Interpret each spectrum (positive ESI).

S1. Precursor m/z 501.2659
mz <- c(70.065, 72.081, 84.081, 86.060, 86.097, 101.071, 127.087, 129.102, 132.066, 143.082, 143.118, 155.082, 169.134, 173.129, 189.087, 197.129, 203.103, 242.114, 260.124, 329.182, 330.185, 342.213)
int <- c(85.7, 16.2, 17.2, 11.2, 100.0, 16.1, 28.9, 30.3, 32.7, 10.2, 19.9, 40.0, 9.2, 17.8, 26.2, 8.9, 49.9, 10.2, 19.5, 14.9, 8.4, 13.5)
Small ions: 173.129 C8H17N2O2+, 155.082 C7H11N2O2+, 143.118 C7H15N2O+, 143.082 C6H11N2O2+, 132.066 C5H10NO3+, 129.102 C6H13N2O+, 127.087 C6H11N2O+, 101.071 C4H9N2O+, 86.097 C5H12N+, 86.060 C4H8NO+, 84.081 C5H10N+, 72.081 C4H10N+, 70.065 C4H8N+. Commonly read as 86.097 (leucine or isoleucine immonium), 84.081 (lysine or pipecolate immonium), 70.065 (proline immonium), though other structures fit. Eluted at 1.0 min.

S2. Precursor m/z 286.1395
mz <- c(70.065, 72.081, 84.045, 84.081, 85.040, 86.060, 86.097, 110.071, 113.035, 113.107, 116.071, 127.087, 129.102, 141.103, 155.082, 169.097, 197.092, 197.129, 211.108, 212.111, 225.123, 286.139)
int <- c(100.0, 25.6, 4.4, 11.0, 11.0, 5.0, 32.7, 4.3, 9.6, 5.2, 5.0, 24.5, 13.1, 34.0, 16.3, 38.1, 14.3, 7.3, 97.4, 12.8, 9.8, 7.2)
annotation <- c("C4H8N+", "C4H10N+", "C4H6NO+", "C5H10N+", "C3H5N2O+", "C4H8NO+", "C5H12N+", "C5H8N3+", "C4H5N2O2+", "C6H13N2+", "C5H10NO2+", "C6H11N2O+", "C6H13N2O+", "C7H13N2O+", "C7H11N2O2+", "C8H13N2O2+", "C9H13N2O3+ (loss of C3H7NO2)", "C10H17N2O2+ (loss of C2H3NO3)", "C10H15N2O3+ (loss of C2H5NO2)", NA, "C11H17N2O3+ (loss of CH3NO2)", "C12H20N3O5+ precursor")
C12H20N3O5+; most likely C12H19N3O5 as [M+H]+. No structure assigned. Class: Carboxylic acids and derivatives. Estimated probability 0.75. Eluted at 1.0 min.

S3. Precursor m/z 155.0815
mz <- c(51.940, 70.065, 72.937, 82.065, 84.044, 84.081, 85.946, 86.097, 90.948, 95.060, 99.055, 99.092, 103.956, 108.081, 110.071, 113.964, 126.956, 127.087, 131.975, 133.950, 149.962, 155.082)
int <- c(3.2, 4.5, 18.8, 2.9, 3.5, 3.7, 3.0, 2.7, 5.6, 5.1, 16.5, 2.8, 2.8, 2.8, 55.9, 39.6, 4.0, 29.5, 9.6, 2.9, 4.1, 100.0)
Tentative composition C7H11N2O2+. Possibly formed in the source. Eluted at 1.0 min.

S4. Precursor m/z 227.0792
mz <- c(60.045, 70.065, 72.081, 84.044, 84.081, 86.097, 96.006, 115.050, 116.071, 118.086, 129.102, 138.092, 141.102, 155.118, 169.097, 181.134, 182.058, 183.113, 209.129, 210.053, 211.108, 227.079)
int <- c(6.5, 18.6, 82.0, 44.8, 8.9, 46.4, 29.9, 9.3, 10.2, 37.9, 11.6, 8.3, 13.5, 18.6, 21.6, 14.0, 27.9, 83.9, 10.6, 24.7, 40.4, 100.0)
Tentative composition C11H12N2NaO2+. Another ion of the same compound would help confirm this. Eluted at 1.1 min.

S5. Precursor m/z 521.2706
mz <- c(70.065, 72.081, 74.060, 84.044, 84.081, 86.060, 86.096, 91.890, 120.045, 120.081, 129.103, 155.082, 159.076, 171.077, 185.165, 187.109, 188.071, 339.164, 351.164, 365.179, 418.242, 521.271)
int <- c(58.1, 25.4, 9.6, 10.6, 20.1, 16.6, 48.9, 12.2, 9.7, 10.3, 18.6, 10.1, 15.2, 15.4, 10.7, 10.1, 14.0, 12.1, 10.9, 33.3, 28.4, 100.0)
Small ions: 171.077 C7H11N2O3+, 159.076 C6H11N2O3+, 155.082 C7H11N2O2+, 129.103 C6H13N2O+, 120.081 C8H10N+, 86.096 C5H12N+, 86.060 C4H8NO+, 84.081 C5H10N+, 84.044 C4H6NO+, 74.060 C3H8NO+, 72.081 C4H10N+, 70.065 C4H8N+. Commonly read as 120.081 (phenylalanine immonium), 86.096 (leucine or isoleucine immonium), 84.081 (lysine or pipecolate immonium), though other structures fit. Candidate ion formulas, none certain: C23H41N2O11+, score 0.38. Eluted at 1.1 min.

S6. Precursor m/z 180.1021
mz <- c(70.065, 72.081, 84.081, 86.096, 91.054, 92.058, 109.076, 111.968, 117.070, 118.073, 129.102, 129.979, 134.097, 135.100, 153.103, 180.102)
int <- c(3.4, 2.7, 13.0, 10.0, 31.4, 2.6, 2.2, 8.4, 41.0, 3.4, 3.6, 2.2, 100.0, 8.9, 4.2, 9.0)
annotation <- c(NA, NA, "C5H10N+ (loss of C5H4O2)", NA, "C7H7+ benzyl/tropylium", NA, NA, NA, "C9H9+ (loss of CH5NO2)", NA, NA, NA, "C9H12N+ (loss of CH2O2)", NA, NA, "C10H14NO2+ precursor")
[M+H]+ of C10H13NO2, probably Homophenylalanine, NC(CCc1ccccc1)C(=O)O. Class: Carboxylic acids and derivatives. Estimated probability 0.79. Eluted at 1.1 min.
Chance of each structure for C10H13NO2 [M+H]+: Homophenylalanine, NC(CCc1ccccc1)C(=O)O, p=79%; other, p=21%

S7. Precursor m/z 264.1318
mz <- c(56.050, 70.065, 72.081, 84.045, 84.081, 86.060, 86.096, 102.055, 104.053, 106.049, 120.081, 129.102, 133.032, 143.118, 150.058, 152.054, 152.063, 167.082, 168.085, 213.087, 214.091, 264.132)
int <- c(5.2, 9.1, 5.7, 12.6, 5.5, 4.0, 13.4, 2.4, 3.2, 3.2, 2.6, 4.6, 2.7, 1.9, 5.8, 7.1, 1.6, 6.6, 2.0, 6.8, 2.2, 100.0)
annotation <- c("C3H6N+", "C4H8N+", "C4H10N+", "C4H6NO+", "C5H10N+", "C4H8NO+", "C5H12N+", "C4H8NO2+", NA, NA, "C8H10N+", "C6H13N2O+", NA, "C7H15N2O+", NA, NA, NA, "C8H11N2O2+ (loss of C3H8NNaO)", NA, NA, NA, "C11H19N3NaO3+ precursor")
C11H19N3NaO3+; most likely C11H19N3O3 as [M+Na]+. No structure assigned. Class: Carboxylic acids and derivatives. Another ion of the same compound would help confirm this. Estimated probability 0.90. Eluted at 1.1 min.

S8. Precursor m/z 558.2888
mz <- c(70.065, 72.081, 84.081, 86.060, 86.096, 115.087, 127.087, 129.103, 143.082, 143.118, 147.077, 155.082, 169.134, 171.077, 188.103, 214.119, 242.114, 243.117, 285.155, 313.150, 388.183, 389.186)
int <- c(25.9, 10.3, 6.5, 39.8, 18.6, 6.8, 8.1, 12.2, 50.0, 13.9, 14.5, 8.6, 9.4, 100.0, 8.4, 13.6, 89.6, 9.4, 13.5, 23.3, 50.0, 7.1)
annotation <- c("C4H8N+", "C4H10N+", "C5H10N+", "C4H8NO+", "C5H12N+", "C5H11N2O+", "C6H11N2O+", "C6H13N2O+", "C6H11N2O2+", "C7H15N2O+", "C5H11N2O3+", "C7H11N2O2+", "C9H17N2O+", "C7H11N2O3+", "C7H14N3O3+", "C9H16N3O3+", "C10H16N3O4+", NA, NA, NA, "C15H26N5O7+", NA)
Tentative composition C23H40N7O9+. The call may need more than this one scan. Estimated probability 0.73. Eluted at 1.1 min.

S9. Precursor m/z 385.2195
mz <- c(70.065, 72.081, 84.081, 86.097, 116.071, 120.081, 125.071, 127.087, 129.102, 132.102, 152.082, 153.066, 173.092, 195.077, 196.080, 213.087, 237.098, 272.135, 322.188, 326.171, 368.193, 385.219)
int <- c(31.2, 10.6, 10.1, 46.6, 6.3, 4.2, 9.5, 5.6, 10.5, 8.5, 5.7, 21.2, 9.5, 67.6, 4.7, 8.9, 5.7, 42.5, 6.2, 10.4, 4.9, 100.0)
annotation <- c("C4H8N+", "C4H10N+", "C5H10N+", "C5H12N+", "C5H10NO2+", "C8H10N+", "C6H9N2O+", "C6H11N2O+", "C6H13N2O+", "C6H14NO2+", "C7H10N3O+", "C7H9N2O2+", "C7H13N2O3+", "C9H11N2O3+", NA, "C9H13N2O4+", "C10H13N4O3+", "C10H18N5O4+", "C15H24N5O3+ (loss of CH5NO2)", "C15H24N3O5+ (loss of CH5N3)", "C16H26N5O5+ (loss of NH3)", "C16H29N6O5+ precursor")
Tentative composition C16H29N6O5+. Estimated probability 0.85. Eluted at 1.1 min.

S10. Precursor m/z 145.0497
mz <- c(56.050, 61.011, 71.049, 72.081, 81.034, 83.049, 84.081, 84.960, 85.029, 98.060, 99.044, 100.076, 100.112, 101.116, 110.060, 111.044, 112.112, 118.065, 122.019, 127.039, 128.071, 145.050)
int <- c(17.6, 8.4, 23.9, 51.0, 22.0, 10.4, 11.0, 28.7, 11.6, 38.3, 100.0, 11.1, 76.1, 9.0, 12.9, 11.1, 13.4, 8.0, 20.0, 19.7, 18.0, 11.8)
Losses from the precursor: H2O to 127.039, CH2O2 to 99.044, CH2O2 + H2O to 81.034, C2H2O3 to 71.049. Small ions: 127.039 C6H7O3+, 111.044 C6H7O2+, 110.060 C6H8NO+, 99.044 C5H7O2+, 85.029 C4H5O2+, 83.049 C5H7O+, 81.034 C5H5O+, 71.049 C4H7O+. Eluted at 1.1 min.

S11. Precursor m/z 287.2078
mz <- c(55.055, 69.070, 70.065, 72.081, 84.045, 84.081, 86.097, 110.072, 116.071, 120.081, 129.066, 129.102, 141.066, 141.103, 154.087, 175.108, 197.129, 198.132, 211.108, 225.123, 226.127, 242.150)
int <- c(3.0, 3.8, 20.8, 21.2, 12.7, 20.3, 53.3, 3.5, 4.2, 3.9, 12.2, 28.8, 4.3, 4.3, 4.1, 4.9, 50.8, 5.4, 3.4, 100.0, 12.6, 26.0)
Losses from the precursor: C2H7N to 242.150. Small ions: 129.102 C6H13N2O+, 129.066 C5H9N2O2+, 86.097 C5H12N+, 84.081 C5H10N+, 84.045 C4H6NO+, 72.081 C4H10N+, 70.065 C4H8N+. Commonly read as 86.097 (leucine or isoleucine immonium), 84.081 (lysine or pipecolate immonium), 70.065 (proline immonium), though other structures fit. Candidate ion formulas, none certain: C13H27N4O3+, score 0.17. Eluted at 1.2 min.

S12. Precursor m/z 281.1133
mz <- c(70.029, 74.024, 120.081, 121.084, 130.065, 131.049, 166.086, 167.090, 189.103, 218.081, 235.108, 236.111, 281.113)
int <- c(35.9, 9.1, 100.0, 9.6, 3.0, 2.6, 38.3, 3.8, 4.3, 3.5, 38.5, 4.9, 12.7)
annotation <- c("C3H4NO+", "C2H4NO2+", "C8H10N+", NA, NA, NA, "C9H12NO2+", NA, "C11H13N2O+ (loss of C2H4O4)", NA, "C12H15N2O3+ (loss of CH2O2)", NA, "C13H17N2O5+ precursor")
Tentatively beta-aspartyl-phenylalanine, NC(CC(=O)NC(Cc1ccccc1)C(=O)O)C(=O)O (C13H16N2O5, [M+H]+). Estimated probability 0.62. Eluted at 1.2 min.
Chance of each structure for C13H16N2O5 [M+H]+: beta-aspartyl-phenylalanine, NC(CC(=O)NC(Cc1ccccc1)C(=O)O)C(=O)O, p=62%; Asp-Phe, NC(CC(=O)O)C(=O)NC(Cc1ccccc1)C(=O)O, p=5%; other, p=33%

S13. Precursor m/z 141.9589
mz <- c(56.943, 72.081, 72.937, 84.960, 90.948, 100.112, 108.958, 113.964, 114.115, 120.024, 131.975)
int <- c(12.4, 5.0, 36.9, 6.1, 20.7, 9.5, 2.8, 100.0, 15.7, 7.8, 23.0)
Reads as inorganic or metal-containing ion. Estimated probability 0.80. Eluted at 1.2 min.

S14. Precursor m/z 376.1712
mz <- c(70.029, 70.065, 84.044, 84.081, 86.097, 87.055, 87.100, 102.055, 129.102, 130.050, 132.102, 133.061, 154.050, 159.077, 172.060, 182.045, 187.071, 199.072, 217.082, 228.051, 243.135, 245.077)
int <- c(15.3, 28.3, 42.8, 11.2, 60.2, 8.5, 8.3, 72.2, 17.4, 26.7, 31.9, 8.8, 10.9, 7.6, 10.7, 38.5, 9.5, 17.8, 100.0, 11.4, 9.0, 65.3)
annotation <- c("C3H4NO+", "C4H8N+", "C4H6NO+", "C5H10N+", "C5H12N+", "C3H7N2O+", NA, "C4H8NO2+", "C6H13N2O+", "C5H8NO3+", "C6H14NO2+", "C4H9N2O3+", "C7H8NO3+", "C6H11N2O3+", "C7H10NO4+", "C8H8NO4+", "C7H11N2O4+", "C8H11N2O4+", "C8H13N2O5+", "C9H10NO6+", "C11H19N2O4+", "C9H13N2O6+")
Tentatively Asp-Glu-Leu, CC(C)CC(NC(=O)C(CCC(=O)O)NC(=O)C(N)CC(=O)O)C(=O)O or a related isomer (C15H25N3O8, [M+H]+). Estimated probability 0.51. Eluted at 1.2 min.
Chance of each structure for C15H25N3O8 [M+H]+: Asp-Glu-Ile, CCC(C)C(NC(=O)C(CCC(=O)O)NC(=O)C(N)CC(=O)O)C(=O)O, p=9%; Asp-Glu-Leu, CC(C)CC(NC(=O)C(CCC(=O)O)NC(=O)C(N)CC(=O)O)C(=O)O, p=8%; other, p=83%

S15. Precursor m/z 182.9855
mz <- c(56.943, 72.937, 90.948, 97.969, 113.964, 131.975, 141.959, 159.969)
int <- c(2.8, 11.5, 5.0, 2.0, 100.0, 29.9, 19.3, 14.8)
Reads as inorganic or metal-containing ion. Estimated probability 0.80. Eluted at 1.2 min.

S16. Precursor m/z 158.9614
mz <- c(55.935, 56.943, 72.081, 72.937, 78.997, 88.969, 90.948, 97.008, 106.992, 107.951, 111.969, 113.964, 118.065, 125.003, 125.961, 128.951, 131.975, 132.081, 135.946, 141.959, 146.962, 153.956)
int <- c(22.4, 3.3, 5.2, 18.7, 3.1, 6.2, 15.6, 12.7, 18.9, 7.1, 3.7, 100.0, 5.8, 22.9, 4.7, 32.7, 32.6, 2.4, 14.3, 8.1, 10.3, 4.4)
Reads as inorganic or metal-containing ion. Estimated probability 0.80. Eluted at 1.2 min.

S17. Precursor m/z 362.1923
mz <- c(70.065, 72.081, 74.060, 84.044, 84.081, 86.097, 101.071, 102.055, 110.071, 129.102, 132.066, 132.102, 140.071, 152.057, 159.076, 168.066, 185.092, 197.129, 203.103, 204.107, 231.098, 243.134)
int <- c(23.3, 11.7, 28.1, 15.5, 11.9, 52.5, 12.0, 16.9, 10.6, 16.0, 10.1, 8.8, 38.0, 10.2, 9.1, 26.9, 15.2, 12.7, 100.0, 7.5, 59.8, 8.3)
annotation <- c("C4H8N+", "C4H10N+", "C3H8NO+", "C4H6NO+", "C5H10N+", "C5H12N+", "C4H9N2O+", "C4H8NO2+", "C5H8N3+", "C6H13N2O+", "C5H10NO3+", "C6H14NO2+", "C7H10NO2+", NA, "C6H11N2O3+", "C8H10NO3+", "C8H13N2O3+", "C10H17N2O2+", "C8H15N2O4+", NA, "C9H15N2O5+", "C11H19N2O4+")
Tentatively Thr-Glu-Ile, CCC(C)C(NC(=O)C(CCC(=O)O)NC(=O)C(N)C(C)O)C(=O)O or a related isomer (C15H27N3O7, [M+H]+). Class: Polypeptides. Estimated probability 0.51. Eluted at 1.2 min.
Chance of each structure for C15H27N3O7 [M+H]+: Thr-Glu-Leu, CC(C)CC(NC(=O)C(CCC(=O)O)NC(=O)C(N)C(C)O)C(=O)O, p=25%; Thr-Glu-Ile, CCC(C)C(NC(=O)C(CCC(=O)O)NC(=O)C(N)C(C)O)C(=O)O, p=9%; other, p=66%

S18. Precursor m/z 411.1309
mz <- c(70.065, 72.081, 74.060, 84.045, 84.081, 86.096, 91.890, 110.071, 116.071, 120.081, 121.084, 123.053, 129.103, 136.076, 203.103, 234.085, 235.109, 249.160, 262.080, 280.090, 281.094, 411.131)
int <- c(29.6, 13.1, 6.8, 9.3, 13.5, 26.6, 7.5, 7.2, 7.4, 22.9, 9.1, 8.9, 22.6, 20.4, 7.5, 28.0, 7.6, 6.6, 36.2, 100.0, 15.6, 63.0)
annotation <- c("C4H8N+", "C4H10N+", "C3H8NO+", "C4H6NO+", "C5H10N+", "C5H12N+", NA, "C5H8N3+", "C5H10NO2+", "C8H10N+", NA, "C4H8N2NaO+", "C6H13N2O+", "C8H10NO+", "C8H15N2O4+", "C9H13N3NaO3+", "C12H15N2O3+", "C14H21N2O2+", "C10H13N3NaO4+", "C10H15N3NaO5+", NA, "C15H24N4NaO6S+ precursor")
Tentative composition C15H24N4NaO6S+. Estimated probability 0.64. Eluted at 1.2 min.
Chance of each structure for C15H24N4O6S [M+Na]+: CSCCC(NC(=O)C(CCC(N)=O)NC(=O)C1CCC(=O)N1)C(=O)O (in silico), p=16%; other, p=84%

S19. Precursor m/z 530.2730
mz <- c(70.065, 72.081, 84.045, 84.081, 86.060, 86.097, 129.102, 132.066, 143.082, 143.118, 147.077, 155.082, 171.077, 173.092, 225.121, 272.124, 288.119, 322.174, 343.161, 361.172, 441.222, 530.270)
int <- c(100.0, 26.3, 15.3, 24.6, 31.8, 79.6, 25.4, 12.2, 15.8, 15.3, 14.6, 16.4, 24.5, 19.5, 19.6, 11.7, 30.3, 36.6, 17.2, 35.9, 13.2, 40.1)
annotation <- c("C4H8N+", "C4H10N+", "C4H6NO+", "C5H10N+", "C4H8NO+", "C5H12N+", "C6H13N2O+", "C5H10NO3+", "C6H11N2O2+", "C7H15N2O+", "C5H11N2O3+", "C7H11N2O2+", "C7H11N2O3+", "C7H13N2O3+", "C9H18N2NaO3+", NA, NA, NA, NA, NA, "C20H30N6NaO4+ (loss of C3H7NO2)", "C23H37N7NaO6+ precursor")
Tentative composition C23H37N7NaO6+. Another ion of the same compound would help confirm this. Estimated probability 0.71. Eluted at 1.2 min.

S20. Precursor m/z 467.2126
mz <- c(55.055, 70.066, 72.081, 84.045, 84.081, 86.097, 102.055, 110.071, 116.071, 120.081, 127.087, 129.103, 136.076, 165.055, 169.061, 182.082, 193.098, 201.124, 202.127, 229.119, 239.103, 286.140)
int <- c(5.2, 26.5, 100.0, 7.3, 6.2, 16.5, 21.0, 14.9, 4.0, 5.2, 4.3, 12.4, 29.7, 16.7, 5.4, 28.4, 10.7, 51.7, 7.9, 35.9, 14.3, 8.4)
Small ions: 169.061 C7H9N2O3+, 136.076 C8H10NO+, 129.103 C6H13N2O+, 120.081 C8H10N+, 110.071 C5H8N3+, 102.055 C4H8NO2+, 86.097 C5H12N+, 84.081 C5H10N+, 84.045 C4H6NO+, 72.081 C4H10N+, 70.066 C4H8N+, 55.055 C4H7+. Commonly read as 136.076 (tyrosine immonium), 86.097 (leucine or isoleucine immonium), 70.066 (proline immonium), though other structures fit. Eluted at 1.2 min.

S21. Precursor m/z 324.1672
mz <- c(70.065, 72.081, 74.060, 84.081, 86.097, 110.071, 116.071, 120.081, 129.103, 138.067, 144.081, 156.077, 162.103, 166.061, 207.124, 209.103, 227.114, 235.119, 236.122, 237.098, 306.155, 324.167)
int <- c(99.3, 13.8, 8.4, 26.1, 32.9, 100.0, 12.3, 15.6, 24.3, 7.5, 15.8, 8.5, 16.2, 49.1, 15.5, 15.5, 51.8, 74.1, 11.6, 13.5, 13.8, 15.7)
annotation <- c("C4H8N+", "C4H10N+", "C3H8NO+", "C5H10N+", "C5H12N+", "C5H8N3+", "C5H10NO2+", "C8H10N+", "C6H13N2O+", "C6H8N3O+", "C10H10N+", "C6H10N3O2+", "C9H12N3+", "C7H8N3O2+", "C10H15N4O+", "C9H13N4O2+", "C9H15N4O3+ (loss of C5H7NO)", "C11H15N4O2+ (loss of C3H7NO2)", NA, "C10H13N4O3+ (loss of C4H9NO)", "C14H20N5O3+ (loss of H2O)", "C14H22N5O4+ precursor")
Tentatively CC(NC(=O)C(Cc1cnc[nH]1)NC(=O)C1CCCN1)C(=O)O or a related isomer (C14H21N5O4, [M+H]+). Estimated probability 0.67. Eluted at 1.2 min.
Chance of each structure for C14H21N5O4 [M+H]+: CC(NC(=O)C(Cc1cnc[nH]1)NC(=O)C1CCCN1)C(=O)O, p=67%; other, p=33%

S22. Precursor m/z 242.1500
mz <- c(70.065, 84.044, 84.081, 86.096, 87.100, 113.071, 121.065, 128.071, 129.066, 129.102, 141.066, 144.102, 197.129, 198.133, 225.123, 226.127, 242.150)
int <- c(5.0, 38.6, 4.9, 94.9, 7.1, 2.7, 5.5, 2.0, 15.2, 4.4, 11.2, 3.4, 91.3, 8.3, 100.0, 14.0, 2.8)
annotation <- c("C4H8N+", "C4H6NO+", "C5H10N+", "C5H12N+", NA, NA, "C8H9O+", NA, "C5H9N2O2+", "C6H13N2O+", "C6H9N2O2+", NA, "C10H17N2O2+ (loss of CH3NO)", NA, "C11H17N2O3+ (loss of NH3)", NA, "C11H20N3O3+ precursor")
Tentatively CC(C)CC1NC(=O)C(CCC(N)=O)NC1=O or a related isomer (C11H19N3O3, [M+H]+). Class: Carboxylic acids and derivatives. Estimated probability 0.63. Eluted at 1.3 min.
Chance of each structure for C11H19N3O3 [M+H]+: CC(C)CC1NC(=O)C(CCC(N)=O)NC1=O, p=63%; 3-(5-butan-2-yl-3,6-dioxopiperazin-2-yl)propanamide, CCC(C)C1NC(=O)C(CCC(N)=O)NC1=O (in silico), p=3%; other, p=34%

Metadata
Species: Clostridium sporogenes
MS platform: Q Exactive
Preparation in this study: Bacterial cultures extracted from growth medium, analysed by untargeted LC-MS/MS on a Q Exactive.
Strain: G000007625 | Clostridium sporogenes ATCC 15579
Time: 72 h
Treatment: bile acids added
Material: bacterial culture
Study: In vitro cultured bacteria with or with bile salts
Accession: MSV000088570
